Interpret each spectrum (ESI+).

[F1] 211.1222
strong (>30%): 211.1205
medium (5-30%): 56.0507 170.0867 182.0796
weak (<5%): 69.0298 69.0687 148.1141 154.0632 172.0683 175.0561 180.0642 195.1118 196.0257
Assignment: Ion formula probably C14H15N2+. Observed at 1.3 min.

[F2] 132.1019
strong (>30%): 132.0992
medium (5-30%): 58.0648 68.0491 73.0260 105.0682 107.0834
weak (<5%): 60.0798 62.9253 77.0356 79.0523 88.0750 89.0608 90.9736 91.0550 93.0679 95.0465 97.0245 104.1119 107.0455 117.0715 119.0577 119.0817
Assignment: By mass alone: 89.0608 C4H9O2+, 88.0750 C4H10NO+, 60.0798 C3H10N+, 58.0648 C3H8N+. Often a marker: 89.0608 (polyethylene glycol unit); isomers are possible. Formula: undetermined. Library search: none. Observed at 1.3 min.

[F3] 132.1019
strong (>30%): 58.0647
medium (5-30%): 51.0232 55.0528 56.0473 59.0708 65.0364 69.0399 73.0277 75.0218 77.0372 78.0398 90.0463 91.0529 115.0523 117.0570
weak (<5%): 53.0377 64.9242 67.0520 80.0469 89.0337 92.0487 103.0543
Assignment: Ion formula C6H14NO2+; adduct and structure open. This scan alone may not settle the call. (p = 0.97). Observed at 1.3 min.
Peak assignments: 73.0277: C3H5O2+ | 58.0647: C3H8N+ | 55.0528: C4H7+ | 53.0377: C4H5+ | 51.0232: C4H3+

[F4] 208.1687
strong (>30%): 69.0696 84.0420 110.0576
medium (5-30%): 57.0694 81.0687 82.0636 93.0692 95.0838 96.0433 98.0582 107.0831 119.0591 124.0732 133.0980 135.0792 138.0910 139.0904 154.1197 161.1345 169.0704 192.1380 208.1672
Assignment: Ion formula probably C13H22NO+. Some main peaks are unassigned, so the spectrum may be mixed. Observed at 1.4 min.

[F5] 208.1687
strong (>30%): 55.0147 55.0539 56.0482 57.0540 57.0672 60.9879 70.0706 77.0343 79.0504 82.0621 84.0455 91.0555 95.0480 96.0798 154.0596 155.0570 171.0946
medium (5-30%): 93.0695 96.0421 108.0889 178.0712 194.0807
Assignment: Ion formula probably C13H22NO+. Some main peaks are unassigned, so the spectrum may be mixed. Observed at 1.4 min.

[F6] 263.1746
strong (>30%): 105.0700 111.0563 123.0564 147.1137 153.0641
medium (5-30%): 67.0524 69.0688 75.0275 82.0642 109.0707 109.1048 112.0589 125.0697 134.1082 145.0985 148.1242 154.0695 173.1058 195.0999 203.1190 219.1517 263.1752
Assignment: By mass alone: 111.0563 C5H7N2O+, 105.0700 C8H9+, 69.0688 C5H9+. Candidate ion formulas, none certain: C15H23N2O2+, score 0.39. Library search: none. Observed at 1.4 min.

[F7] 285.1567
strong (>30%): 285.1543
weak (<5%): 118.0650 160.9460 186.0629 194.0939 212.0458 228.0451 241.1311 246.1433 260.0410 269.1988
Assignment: Neutral losses: C3H9NO2 to 194.0939. By mass alone: 118.0650 C8H8N+. Formula: undetermined. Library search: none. Observed at 1.4 min.

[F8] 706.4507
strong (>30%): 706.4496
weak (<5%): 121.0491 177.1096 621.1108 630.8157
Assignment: Ion formula probably C39H64NO10+. This scan alone may not settle the call. Observed at 1.4 min.

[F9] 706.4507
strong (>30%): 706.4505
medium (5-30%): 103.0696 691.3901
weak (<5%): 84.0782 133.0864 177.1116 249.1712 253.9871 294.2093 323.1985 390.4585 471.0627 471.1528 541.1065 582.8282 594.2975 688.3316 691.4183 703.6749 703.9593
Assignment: Ion formula probably C39H64NO10+. This scan alone may not settle the call. Observed at 1.4 min.

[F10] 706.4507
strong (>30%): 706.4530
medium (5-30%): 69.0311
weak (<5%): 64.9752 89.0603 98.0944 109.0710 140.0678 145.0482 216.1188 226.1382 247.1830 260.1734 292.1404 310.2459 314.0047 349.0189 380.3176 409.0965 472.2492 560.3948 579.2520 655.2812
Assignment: Ion formula probably C39H64NO10+. This scan alone may not settle the call. Observed at 1.4 min.

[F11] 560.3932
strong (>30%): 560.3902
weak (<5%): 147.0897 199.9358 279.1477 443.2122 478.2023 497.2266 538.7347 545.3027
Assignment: Ion formula probably C33H54NO6+. This scan alone may not settle the call. Observed at 1.5 min.

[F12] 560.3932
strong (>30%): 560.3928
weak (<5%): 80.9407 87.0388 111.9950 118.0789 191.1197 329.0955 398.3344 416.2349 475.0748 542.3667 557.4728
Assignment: Ion formula probably C33H54NO6+. This scan alone may not settle the call. Observed at 1.5 min.

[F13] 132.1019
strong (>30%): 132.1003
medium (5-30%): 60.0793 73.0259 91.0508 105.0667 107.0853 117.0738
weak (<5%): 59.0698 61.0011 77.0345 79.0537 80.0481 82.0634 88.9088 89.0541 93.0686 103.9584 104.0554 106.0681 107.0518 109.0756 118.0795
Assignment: Ion formula C6H14NO2+; adduct and structure open. This scan alone may not settle the call. Observed at 1.5 min.

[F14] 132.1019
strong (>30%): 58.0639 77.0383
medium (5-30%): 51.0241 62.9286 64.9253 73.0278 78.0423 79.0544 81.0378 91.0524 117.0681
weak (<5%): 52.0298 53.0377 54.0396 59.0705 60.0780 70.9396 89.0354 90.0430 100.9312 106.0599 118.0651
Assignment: C6H14NO2+; most likely C6H13NO2 as [M+H]+. No structure assigned. This scan alone may not settle the call. (p = 0.77). Observed at 1.5 min.
Peak assignments: 79.0544: C6H7+ | 73.0278: C3H5O2+ | 58.0639: C3H8N+ | 53.0377: C4H5+ | 51.0241: C4H3+

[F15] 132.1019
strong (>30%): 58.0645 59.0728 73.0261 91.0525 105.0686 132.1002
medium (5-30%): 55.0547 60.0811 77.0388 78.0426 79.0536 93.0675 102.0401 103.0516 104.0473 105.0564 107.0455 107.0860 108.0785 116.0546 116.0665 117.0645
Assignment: Ion formula C6H14NO2+; adduct and structure open. Observed at 1.5 min.

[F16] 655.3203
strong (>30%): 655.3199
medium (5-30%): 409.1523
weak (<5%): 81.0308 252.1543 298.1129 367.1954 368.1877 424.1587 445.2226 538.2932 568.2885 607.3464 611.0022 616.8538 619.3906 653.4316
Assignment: Formula: undetermined. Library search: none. Observed at 1.6 min.

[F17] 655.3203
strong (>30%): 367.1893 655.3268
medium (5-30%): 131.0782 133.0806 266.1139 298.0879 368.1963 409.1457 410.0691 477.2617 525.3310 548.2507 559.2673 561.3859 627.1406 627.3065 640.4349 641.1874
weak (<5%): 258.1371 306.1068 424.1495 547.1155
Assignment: Formula: undetermined. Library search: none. Observed at 1.6 min.

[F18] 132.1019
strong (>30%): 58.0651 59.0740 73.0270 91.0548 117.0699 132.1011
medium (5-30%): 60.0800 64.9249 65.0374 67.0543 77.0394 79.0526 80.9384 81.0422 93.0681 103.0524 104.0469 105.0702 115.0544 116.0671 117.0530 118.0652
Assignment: C6H14NO2+; most likely C6H13NO2 as [M+H]+. No structure assigned. (p = 0.81). Observed at 1.6 min.
Peak assignments: 132.1011: C6H14NO2+ (precursor) | 79.0526: C6H7+ | 73.0270: C3H5O2+ | 67.0543: C5H7+ | 65.0374: C5H5+ | 58.0651: C3H8N+

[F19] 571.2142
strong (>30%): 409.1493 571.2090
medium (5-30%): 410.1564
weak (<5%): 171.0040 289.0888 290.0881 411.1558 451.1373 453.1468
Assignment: Candidate ion formulas, none certain: C28H36NaO11+, score 0.16. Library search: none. Observed at 1.6 min.

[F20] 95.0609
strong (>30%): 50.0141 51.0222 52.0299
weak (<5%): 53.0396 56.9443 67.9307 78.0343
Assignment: C5H7N2+; most likely C5H6N2 as [M+H]+. No structure assigned. (p = 0.82). Observed at 1.7 min.
Peak assignments: 51.0222: C4H3+
Structure candidates for C5H6N2 [M+H]+, most likely first: 4-aminopyridine, N=c1cc[nH]cc1: 30% | pyridin-1-ium-1-ylazanide, [NH-][n+]1ccccc1: 19% | 2-Aminopyridine, Nc1ccccn1: 10% | not listed: 41%

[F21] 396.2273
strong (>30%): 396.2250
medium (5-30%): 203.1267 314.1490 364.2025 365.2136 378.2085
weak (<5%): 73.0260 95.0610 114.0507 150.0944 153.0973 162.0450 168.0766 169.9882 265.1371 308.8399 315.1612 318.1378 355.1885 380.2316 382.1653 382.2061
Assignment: Neutral losses: CH4O to 364.2025. By mass alone: 95.0610 C5H7N2+. Formula: undetermined. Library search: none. Observed at 1.7 min.

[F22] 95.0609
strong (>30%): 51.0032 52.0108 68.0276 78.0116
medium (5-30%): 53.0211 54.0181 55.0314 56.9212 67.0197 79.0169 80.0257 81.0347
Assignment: Ion formula probably C5H7N2+. This scan alone may not settle the call. Some main peaks are unassigned, so the spectrum may be mixed. Observed at 1.7 min.

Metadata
Organism: Antarctic bacteria
Instrument: Agilent QTOF
Preparation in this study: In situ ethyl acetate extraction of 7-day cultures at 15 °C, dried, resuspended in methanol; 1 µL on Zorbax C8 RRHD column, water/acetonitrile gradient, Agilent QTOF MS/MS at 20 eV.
Medium: SCA
Treatment: sodium nitroprusside (SNP)
Data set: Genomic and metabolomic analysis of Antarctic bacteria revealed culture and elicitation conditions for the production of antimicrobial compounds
Keywords: Metabolome, Antarctic, Bacteria
MassIVE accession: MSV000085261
